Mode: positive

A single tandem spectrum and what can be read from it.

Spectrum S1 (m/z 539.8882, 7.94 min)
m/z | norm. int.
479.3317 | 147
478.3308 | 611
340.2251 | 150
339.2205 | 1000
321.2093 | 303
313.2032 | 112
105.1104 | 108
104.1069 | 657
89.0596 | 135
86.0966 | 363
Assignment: Small ions: 104.1069 C5H14NO+, 89.0596 C4H9O2+, 86.0966 C5H12N+. Commonly read as 104.1069 (choline), though other structures fit.
